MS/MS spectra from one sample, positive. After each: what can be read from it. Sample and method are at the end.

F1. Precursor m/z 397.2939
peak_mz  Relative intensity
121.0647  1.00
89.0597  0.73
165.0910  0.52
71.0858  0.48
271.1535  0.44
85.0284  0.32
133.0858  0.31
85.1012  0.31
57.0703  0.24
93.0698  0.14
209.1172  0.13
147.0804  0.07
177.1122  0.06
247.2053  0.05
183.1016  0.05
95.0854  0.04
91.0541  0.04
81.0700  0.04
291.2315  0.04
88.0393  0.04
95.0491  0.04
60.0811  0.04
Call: [M+H]+ of C23H40O5; a weak lead is nonoxynol 4, CCCCCCCCCc1ccc(OCCOCCOCCOCCO)cc1 or something close to it. Estimated probability 0.51. Observed at 6.7 min.
Fragment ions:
271.1535 C14H23O5+ loss of C9H18
247.2053 C17H27O+ loss of C6H14O4
209.1172 C12H17O3+ loss of C11H24O2
183.1016 C10H15O3+
165.0910 C10H13O2+
147.0804 C10H11O+
121.0647 C8H9O+
95.0854 C7H11+
93.0698 C7H9+
91.0541 C7H7+
85.1012 C6H13+
85.0284 C4H5O2+
71.0858 C5H11+
57.0703 C4H9+
Candidates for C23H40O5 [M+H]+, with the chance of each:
CCCCCCC(C)(C)c1ccc(OCCOCCOCCOCCO)cc1 0.17
nonoxynol 4, CCCCCCCCCc1ccc(OCCOCCOCCOCCO)cc1 0.15
something else 0.68

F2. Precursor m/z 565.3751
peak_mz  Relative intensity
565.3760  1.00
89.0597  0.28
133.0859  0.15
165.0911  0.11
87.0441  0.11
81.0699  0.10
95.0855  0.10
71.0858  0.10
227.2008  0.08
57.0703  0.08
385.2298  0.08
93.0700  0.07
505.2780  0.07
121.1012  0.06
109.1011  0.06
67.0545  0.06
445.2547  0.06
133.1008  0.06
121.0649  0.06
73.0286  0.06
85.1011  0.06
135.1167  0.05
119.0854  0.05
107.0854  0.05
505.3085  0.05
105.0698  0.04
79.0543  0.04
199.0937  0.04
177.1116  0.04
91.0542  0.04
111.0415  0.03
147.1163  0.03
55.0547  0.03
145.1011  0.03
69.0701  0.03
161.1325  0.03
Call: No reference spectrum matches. Formula: undetermined. By mass alone: 161.1325 C12H17+, 147.1163 C11H15+, 145.1011 C11H13+, 135.1167 C10H15+, 121.1012 C9H13+, 121.0649 C8H9O+, 119.0854 C9H11+, 109.1011 C8H13+, 107.0854 C8H11+, 105.0698 C8H9+, 95.0855 C7H11+, 93.0700 C7H9+, 91.0542 C7H7+, 89.0597 C4H9O2+, 87.0441 C4H7O2+, 85.1011 C6H13+, 81.0699 C6H9+, 79.0543 C6H7+, 73.0286 C3H5O2+, 71.0858 C5H11+, 69.0701 C5H9+, 67.0545 C5H7+, 57.0703 C4H9+, 55.0547 C4H7+. Possible markers: 89.0597 (polyethylene glycol unit). Observed at 6.9 min.

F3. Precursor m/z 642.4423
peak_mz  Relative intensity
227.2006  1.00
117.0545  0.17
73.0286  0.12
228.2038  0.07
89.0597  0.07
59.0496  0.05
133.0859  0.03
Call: Likely formula C31H60O12 ([M+NH4]+, ion C31H64NO12+). Estimated probability 0.77. Observed at 7.0 min.
Fragment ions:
227.2006 C14H27O2+
117.0545 C5H9O3+
89.0597 C4H9O2+
73.0286 C3H5O2+
59.0496 C3H7O+
Candidates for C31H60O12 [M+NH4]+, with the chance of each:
CCCCCCCCCCCC(=O)OCCOCCOCCOCCOCCOCCOCCOCCOCCC(=O)O 0.48
CCCCCCCCCCCC(=O)OCCOCCOCCOCCOCCOCCOCCOCCOCC(=O)OC 0.18
something else 0.34

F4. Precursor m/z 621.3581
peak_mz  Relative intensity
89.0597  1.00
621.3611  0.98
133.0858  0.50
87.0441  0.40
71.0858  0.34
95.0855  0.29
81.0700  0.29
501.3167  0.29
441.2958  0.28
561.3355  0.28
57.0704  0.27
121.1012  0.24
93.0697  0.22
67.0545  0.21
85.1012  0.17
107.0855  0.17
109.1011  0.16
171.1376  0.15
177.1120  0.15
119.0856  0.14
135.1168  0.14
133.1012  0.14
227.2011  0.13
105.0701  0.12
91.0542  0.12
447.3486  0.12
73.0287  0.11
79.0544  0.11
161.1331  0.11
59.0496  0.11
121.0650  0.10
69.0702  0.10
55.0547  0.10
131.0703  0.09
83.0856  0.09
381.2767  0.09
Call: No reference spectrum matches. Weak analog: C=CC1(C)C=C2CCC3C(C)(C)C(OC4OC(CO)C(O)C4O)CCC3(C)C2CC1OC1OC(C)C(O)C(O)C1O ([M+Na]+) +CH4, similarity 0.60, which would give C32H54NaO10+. Candidate ion formulas, none certain: C29H53N2O12+ 0.38. Precursor loses C6H12O6 to 441.2958. By mass alone: 171.1376 C10H19O2+, 135.1168 C10H15+, 131.0703 C6H11O3+, 121.1012 C9H13+, 121.0650 C8H9O+, 119.0856 C9H11+, 109.1011 C8H13+, 107.0855 C8H11+, 105.0701 C8H9+, 95.0855 C7H11+, 93.0697 C7H9+, 91.0542 C7H7+, 89.0597 C4H9O2+, 87.0441 C4H7O2+, 85.1012 C6H13+, 83.0856 C6H11+, 81.0700 C6H9+, 79.0544 C6H7+, 73.0287 C3H5O2+, 71.0858 C5H11+, 69.0702 C5H9+, 67.0545 C5H7+, 59.0496 C3H7O+, 57.0704 C4H9+, 55.0547 C4H7+. Possible markers: 89.0597 (polyethylene glycol unit). Observed at 7.4 min.

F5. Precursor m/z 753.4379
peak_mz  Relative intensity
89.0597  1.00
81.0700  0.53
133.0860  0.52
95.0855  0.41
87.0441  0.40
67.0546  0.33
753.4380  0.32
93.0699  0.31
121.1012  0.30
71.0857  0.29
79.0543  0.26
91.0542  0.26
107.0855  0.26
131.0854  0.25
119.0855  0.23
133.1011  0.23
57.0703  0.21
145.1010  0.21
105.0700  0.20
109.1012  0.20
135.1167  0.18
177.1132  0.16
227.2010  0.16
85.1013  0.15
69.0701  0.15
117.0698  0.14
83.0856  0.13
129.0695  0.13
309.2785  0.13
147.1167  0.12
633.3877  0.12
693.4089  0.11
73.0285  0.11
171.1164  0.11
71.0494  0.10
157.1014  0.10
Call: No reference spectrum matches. Candidate ion formulas, none certain: C35H65N2O15+ 0.26. By mass alone: 171.1164 C13H15+, 157.1014 C12H13+, 147.1167 C11H15+, 145.1010 C11H13+, 135.1167 C10H15+, 131.0854 C10H11+, 129.0695 C10H9+, 121.1012 C9H13+, 119.0855 C9H11+, 117.0698 C9H9+, 109.1012 C8H13+, 107.0855 C8H11+, 105.0700 C8H9+, 95.0855 C7H11+, 93.0699 C7H9+, 91.0542 C7H7+, 89.0597 C4H9O2+, 87.0441 C4H7O2+, 85.1013 C6H13+, 83.0856 C6H11+, 81.0700 C6H9+, 79.0543 C6H7+, 73.0285 C3H5O2+, 71.0857 C5H11+, 71.0494 C4H7O+, 69.0701 C5H9+, 67.0546 C5H7+, 57.0703 C4H9+. Possible markers: 91.0542 (benzyl or tropylium), 89.0597 (polyethylene glycol unit). Observed at 7.6 min.

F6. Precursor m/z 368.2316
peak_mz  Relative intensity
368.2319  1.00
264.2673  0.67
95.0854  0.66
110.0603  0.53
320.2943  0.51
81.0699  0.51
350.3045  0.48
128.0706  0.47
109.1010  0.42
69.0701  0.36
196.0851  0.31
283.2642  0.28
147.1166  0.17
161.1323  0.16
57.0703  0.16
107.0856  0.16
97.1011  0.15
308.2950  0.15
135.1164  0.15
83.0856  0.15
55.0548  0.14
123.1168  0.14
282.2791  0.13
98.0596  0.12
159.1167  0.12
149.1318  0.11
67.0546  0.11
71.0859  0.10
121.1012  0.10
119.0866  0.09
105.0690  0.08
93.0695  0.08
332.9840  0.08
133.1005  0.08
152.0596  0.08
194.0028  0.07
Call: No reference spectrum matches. Formula: undetermined. By mass alone: 161.1323 C12H17+, 159.1167 C12H15+, 149.1318 C11H17+, 147.1166 C11H15+, 135.1164 C10H15+, 128.0706 C6H10NO2+, 123.1168 C9H15+, 121.1012 C9H13+, 110.0603 C6H8NO+, 109.1010 C8H13+, 107.0856 C8H11+, 97.1011 C7H13+, 95.0854 C7H11+, 93.0695 C7H9+, 83.0856 C6H11+, 81.0699 C6H9+, 71.0859 C5H11+, 69.0701 C5H9+, 67.0546 C5H7+, 57.0703 C4H9+, 55.0548 C4H7+. Observed at 7.9 min.

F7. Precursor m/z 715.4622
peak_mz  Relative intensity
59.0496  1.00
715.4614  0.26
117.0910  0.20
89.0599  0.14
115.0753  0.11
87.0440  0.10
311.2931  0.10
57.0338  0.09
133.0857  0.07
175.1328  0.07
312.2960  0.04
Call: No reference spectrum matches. Candidate ion formulas, none certain: C38H67O12+ 0.68. Top candidate: [M+H]+ of C38H66O12. If C38H67O12+: fragment formulas: 311.2931 C20H39O2+, 175.1328 C9H19O3+, 117.0910 C6H13O2+, 115.0753 C6H11O2+, 89.0599 C4H9O2+, 87.0440 C4H7O2+, 59.0496 C3H7O+, 57.0338 C3H5O+. Observed at 8.5 min.

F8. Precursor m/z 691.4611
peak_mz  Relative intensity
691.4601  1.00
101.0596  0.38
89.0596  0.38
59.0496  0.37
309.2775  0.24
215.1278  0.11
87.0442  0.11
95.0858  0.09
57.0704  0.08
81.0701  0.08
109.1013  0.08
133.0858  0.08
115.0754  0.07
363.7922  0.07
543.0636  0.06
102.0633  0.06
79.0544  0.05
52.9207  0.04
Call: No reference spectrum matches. Candidate ion formulas, none certain: C36H67O12+ 0.68. Top candidate: [M+H]+ of C36H66O12. If C36H67O12+: assigned ions: 309.2775 C20H37O2+, 215.1278 C11H19O4+, 115.0754 C6H11O2+, 109.1013 C8H13+, 101.0596 C5H9O2+, 95.0858 C7H11+, 89.0596 C4H9O2+, 87.0442 C4H7O2+, 81.0701 C6H9+, 79.0544 C6H7+, 59.0496 C3H7O+, 57.0704 C4H9+. Observed at 8.6 min.

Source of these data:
Species: Homo sapiens
Acquired on: Q Exactive
Study design: Untargeted metabolomics of stool from healthy participants, part of a study of eating behavior development.
Run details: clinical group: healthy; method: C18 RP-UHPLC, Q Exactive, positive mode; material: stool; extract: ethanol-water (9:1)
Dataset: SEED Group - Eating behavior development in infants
